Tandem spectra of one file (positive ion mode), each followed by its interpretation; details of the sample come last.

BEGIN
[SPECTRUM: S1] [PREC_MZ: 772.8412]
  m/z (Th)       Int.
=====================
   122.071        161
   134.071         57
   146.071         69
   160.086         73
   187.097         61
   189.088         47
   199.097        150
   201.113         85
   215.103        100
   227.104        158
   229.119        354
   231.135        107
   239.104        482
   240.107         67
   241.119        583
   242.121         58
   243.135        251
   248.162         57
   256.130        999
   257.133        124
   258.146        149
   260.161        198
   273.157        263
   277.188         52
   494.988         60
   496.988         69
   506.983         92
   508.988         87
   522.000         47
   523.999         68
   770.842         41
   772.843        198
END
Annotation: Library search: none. Formula: undetermined. By mass alone: 160.086 C9H10N3+, 146.071 C8H8N3+, 134.071 C7H8N3+, 122.071 C6H8N3+. RT = 385 s

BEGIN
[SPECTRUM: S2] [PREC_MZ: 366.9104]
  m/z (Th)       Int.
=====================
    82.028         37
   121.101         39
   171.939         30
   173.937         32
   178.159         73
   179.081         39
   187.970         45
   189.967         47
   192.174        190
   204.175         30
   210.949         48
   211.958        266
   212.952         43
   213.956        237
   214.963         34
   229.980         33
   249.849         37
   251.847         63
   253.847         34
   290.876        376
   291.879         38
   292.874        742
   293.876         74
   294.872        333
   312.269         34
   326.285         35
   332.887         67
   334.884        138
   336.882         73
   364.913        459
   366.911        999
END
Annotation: Reads as inorganic or metal-containing ion. RT = 399 s

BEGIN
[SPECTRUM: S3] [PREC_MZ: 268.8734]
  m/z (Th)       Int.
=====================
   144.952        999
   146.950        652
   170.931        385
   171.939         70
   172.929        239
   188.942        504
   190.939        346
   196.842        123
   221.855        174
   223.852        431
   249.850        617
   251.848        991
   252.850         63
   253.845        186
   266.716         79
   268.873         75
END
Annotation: Reads as inorganic or metal-containing ion. RT = 390 s

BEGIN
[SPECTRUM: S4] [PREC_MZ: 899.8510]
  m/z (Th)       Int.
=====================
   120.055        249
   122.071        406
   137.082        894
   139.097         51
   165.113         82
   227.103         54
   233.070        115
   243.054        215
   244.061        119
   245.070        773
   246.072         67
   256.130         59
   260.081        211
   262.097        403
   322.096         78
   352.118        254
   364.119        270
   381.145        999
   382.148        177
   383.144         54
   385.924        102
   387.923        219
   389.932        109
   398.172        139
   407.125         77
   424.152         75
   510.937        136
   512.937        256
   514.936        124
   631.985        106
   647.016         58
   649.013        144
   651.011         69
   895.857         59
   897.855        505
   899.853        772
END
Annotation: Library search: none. Formula: undetermined. By mass alone: 139.097 C6H11N4+, 122.071 C6H8N3+, 120.055 C6H6N3+. RT = 394 s

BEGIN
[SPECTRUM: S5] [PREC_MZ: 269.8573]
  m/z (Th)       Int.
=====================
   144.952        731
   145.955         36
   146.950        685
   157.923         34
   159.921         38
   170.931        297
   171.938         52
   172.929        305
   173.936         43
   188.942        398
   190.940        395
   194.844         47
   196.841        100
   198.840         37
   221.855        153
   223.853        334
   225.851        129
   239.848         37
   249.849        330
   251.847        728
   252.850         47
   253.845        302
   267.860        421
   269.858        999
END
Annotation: Reads as inorganic or metal-containing ion. RT = 392 s

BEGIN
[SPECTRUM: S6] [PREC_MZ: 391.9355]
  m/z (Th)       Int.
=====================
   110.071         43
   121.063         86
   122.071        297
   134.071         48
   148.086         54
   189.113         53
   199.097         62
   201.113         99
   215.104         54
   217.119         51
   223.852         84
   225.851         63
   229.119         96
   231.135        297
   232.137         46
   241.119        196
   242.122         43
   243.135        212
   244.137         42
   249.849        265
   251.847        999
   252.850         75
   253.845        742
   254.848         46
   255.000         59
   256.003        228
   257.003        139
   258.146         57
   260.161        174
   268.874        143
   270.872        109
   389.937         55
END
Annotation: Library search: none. Formula: undetermined. By mass alone: 148.086 C8H10N3+, 122.071 C6H8N3+. RT = 384 s

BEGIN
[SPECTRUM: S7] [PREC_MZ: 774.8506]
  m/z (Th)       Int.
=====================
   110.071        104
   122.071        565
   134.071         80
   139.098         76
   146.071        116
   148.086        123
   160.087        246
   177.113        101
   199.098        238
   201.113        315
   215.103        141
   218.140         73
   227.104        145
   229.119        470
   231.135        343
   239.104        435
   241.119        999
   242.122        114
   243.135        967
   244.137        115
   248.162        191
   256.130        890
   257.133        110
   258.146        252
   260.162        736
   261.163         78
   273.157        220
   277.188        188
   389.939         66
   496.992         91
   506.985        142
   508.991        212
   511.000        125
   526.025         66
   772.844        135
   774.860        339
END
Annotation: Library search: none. Formula: undetermined. By mass alone: 160.087 C9H10N3+, 148.086 C8H10N3+, 146.071 C8H8N3+, 139.098 C6H11N4+, 134.071 C7H8N3+, 122.071 C6H8N3+, 110.071 C5H8N3+. RT = 386 s

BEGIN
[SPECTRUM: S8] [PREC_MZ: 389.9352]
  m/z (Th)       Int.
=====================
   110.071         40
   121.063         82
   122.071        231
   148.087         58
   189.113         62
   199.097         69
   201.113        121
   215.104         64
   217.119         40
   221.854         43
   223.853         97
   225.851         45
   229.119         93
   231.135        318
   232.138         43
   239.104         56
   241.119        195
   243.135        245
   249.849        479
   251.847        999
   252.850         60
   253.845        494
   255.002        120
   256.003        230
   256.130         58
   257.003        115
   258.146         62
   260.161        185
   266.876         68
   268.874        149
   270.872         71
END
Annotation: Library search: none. Formula: undetermined. By mass alone: 148.087 C8H10N3+, 122.071 C6H8N3+. RT = 385 s

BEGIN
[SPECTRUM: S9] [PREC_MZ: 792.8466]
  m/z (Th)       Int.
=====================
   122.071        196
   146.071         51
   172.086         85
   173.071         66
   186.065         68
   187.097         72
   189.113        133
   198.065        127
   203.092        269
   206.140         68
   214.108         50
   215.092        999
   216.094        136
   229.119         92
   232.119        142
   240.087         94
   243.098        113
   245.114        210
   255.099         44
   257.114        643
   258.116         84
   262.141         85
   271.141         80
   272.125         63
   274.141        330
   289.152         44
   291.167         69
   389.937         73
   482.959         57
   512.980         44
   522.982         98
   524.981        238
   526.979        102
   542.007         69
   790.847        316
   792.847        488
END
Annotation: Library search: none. Formula: undetermined. By mass alone: 172.086 C10H10N3+, 146.071 C8H8N3+, 122.071 C6H8N3+. RT = 408 s

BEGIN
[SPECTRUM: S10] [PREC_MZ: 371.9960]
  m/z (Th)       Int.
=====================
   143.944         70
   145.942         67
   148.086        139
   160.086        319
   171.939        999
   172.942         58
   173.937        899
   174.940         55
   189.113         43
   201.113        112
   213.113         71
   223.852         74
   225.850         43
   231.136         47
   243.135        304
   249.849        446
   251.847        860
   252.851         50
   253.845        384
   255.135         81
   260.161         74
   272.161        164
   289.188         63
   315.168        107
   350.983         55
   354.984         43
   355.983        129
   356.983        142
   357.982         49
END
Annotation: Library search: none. Formula: undetermined. By mass alone: 160.086 C9H10N3+, 148.086 C8H10N3+. RT = 383 s

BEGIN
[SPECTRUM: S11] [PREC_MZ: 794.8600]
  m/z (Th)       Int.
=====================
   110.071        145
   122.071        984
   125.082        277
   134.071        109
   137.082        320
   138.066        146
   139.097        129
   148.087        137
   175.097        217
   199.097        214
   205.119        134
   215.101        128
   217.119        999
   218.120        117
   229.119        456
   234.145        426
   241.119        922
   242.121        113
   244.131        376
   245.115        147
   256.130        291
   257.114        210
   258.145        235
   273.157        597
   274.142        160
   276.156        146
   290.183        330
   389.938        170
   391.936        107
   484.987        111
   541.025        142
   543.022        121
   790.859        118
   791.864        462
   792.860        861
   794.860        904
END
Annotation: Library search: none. Formula: undetermined. By mass alone: 148.087 C8H10N3+, 139.097 C6H11N4+, 134.071 C7H8N3+, 125.082 C5H9N4+, 122.071 C6H8N3+, 110.071 C5H8N3+. RT = 382 s

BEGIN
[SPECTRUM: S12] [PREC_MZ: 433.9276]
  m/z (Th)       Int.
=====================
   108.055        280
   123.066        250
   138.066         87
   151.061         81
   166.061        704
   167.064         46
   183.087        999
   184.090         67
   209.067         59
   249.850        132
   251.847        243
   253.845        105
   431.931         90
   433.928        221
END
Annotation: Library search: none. Formula: undetermined. By mass alone: 138.066 C6H8N3O+, 108.055 C5H6N3+. RT = 399 s

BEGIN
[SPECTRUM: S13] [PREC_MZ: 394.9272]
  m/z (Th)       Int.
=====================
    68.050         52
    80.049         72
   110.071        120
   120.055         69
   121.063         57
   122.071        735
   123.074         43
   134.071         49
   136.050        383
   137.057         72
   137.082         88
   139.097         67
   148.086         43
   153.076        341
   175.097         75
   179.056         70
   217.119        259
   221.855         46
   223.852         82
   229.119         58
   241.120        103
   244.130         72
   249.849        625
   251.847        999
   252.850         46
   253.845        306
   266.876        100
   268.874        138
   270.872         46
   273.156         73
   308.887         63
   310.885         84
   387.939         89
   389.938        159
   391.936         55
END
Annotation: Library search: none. Formula: undetermined. By mass alone: 122.071 C6H8N3+, 120.055 C6H6N3+, 110.071 C5H8N3+, 80.049 C5H6N+, 68.050 C4H6N+. RT = 382 s

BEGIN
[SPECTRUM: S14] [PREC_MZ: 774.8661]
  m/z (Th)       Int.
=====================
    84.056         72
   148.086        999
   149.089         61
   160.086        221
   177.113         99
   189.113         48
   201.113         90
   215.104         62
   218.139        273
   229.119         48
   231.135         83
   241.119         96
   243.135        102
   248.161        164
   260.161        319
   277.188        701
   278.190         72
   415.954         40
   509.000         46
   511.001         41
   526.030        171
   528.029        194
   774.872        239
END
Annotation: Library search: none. Formula: undetermined. By mass alone: 160.086 C9H10N3+, 148.086 C8H10N3+, 84.056 C3H6N3+. RT = 393 s

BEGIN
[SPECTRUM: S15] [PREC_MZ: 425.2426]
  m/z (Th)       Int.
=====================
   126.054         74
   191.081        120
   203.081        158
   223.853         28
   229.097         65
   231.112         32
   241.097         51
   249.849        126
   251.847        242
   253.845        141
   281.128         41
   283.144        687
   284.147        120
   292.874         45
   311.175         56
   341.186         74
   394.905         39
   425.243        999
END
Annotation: C25H33N2O4+; most likely C25H32N2O4 as [M+H]+. No structure assigned. A better scan would help confirm this. RT = 401 s.
Annotated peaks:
  m/z 126.054 C6H8NO2+
  m/z 191.081 C10H11N2O2+
  m/z 203.081 C11H11N2O2+
  m/z 229.097 C13H13N2O2+
  m/z 231.112 C13H15N2O2+
  m/z 241.097 C14H13N2O2+
  m/z 281.128 C17H17N2O2+
  m/z 283.144 C17H19N2O2+
  m/z 311.175 C19H23N2O2+
  m/z 341.186 C20H25N2O3+ loss of C5H8O
  m/z 425.243 precursor

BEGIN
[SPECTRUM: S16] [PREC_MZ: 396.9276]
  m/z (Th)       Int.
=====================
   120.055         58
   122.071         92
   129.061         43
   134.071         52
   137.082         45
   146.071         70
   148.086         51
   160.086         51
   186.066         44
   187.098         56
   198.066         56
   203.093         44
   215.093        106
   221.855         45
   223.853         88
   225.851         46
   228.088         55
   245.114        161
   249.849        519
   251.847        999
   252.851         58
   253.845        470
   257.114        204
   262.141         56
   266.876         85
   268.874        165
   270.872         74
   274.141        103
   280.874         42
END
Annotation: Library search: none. Formula: undetermined. By mass alone: 160.086 C9H10N3+, 148.086 C8H10N3+, 146.071 C8H8N3+, 134.071 C7H8N3+, 122.071 C6H8N3+, 120.055 C6H6N3+. RT = 390 s

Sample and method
Sample origin: Agelas (sponge)
Run details: extract: dichloromethane-methanol (1:1); method: C18 reversed phase, positive ESI, Bruker ImpactII Qq-TOF; material: frozen sponge tissue; setting: Solomon Islands
Data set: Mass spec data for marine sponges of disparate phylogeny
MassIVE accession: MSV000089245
